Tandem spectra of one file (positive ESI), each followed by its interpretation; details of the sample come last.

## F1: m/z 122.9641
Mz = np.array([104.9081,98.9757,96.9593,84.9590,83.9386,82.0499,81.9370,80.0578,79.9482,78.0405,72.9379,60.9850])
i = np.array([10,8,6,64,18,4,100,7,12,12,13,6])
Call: Reads as inorganic or metal-containing ion. Observed at 298 s.

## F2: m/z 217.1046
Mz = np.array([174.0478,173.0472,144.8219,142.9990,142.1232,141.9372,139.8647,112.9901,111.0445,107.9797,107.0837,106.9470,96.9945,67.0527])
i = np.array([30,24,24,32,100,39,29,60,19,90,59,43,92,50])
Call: No formula scored well. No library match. Observed at 295 s.

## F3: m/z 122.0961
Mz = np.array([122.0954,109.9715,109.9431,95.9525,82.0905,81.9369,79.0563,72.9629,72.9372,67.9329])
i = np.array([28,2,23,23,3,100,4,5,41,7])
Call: Ion formula probably C8H12N+. Some main peaks are unassigned, so the spectrum may be mixed. Observed at 298 s.

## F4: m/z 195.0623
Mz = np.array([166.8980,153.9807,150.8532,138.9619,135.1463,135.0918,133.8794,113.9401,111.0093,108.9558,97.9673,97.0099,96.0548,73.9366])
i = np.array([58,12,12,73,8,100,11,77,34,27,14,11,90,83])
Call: No formula scored well. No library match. Observed at 295 s.

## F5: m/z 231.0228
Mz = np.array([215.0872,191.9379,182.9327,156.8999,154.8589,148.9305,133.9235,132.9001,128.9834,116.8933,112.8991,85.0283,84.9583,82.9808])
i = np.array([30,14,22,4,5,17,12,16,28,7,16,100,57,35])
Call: Reads as inorganic or metal-containing ion. Observed at 301 s.

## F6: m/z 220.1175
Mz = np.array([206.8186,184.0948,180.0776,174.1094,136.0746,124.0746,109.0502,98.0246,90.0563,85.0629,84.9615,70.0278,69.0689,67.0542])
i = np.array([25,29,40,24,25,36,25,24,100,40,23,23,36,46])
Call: The ion is C9H18NO5+. Observed at 300 s.

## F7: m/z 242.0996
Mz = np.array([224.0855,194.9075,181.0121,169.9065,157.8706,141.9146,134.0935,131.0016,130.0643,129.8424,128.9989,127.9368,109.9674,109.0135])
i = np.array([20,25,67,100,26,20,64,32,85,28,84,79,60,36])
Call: The ion is C9H17NNaO5+. This ion alone may not settle the call. Some main peaks are unassigned, so the spectrum may be mixed. Observed at 298 s.

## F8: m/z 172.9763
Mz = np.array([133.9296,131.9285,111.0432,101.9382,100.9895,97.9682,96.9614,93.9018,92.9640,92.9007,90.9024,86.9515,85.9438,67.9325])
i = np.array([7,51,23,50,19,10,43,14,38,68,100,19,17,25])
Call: Reads as inorganic or metal-containing ion. Observed at 295 s.

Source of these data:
Source: Homo sapiens
Instrument: 6540 Q-TOF LC/MS
Preparation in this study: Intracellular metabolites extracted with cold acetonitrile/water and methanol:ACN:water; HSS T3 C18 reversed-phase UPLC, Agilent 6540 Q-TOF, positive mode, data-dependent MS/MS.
Sample: time: 16 h; material: MAIT cells (CD161+ TCR Va7.2+), intracellular extract; treatment: IL-12/IL-18 cytokines
Data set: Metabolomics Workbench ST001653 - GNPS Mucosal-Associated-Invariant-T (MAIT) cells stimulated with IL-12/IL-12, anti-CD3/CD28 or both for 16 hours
